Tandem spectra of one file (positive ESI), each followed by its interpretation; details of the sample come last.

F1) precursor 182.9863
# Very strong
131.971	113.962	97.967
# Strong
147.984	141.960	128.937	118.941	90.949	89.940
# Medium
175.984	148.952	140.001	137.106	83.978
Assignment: Reads as inorganic or metal-containing ion. Estimated probability 0.65. Retention time: 64 s.

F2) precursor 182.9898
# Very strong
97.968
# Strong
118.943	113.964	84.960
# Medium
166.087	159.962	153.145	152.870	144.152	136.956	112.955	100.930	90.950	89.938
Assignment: Reads as inorganic or metal-containing ion. Estimated probability 0.65. Retention time: 65 s.

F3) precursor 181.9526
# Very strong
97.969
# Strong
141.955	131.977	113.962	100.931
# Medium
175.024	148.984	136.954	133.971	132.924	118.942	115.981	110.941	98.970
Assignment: Reads as inorganic or metal-containing ion. Estimated probability 0.65. Retention time: 78 s.

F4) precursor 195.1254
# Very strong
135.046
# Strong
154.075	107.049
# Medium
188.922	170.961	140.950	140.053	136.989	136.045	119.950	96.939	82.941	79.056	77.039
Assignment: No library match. Formula: undetermined. Retention time: 82 s.

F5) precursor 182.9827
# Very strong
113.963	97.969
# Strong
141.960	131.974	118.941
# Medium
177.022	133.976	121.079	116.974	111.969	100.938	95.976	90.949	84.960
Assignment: Reads as inorganic or metal-containing ion. Estimated probability 0.80. Retention time: 82 s.

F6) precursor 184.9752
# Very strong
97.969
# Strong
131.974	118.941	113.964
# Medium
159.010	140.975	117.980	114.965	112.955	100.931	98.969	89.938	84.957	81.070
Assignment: Reads as inorganic or metal-containing ion. Estimated probability 0.65. Retention time: 84 s.

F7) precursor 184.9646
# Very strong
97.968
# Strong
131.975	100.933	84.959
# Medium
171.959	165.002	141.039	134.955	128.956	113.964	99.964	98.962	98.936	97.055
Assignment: Reads as inorganic or metal-containing ion. Estimated probability 0.65. Retention time: 84 s.

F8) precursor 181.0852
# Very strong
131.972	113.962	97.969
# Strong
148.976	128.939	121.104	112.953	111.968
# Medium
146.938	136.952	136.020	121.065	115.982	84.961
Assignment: Tentative composition C10H13O3+. The call may need more than this one scan. Much of the strong signal is not assigned to this ion. Retention time: 85 s.

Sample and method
Mass spectrometer: maXis
Sample metadata: run type: blank; method: polar C18 reverse phase, positive ESI, maXis Q-ToF
Dataset: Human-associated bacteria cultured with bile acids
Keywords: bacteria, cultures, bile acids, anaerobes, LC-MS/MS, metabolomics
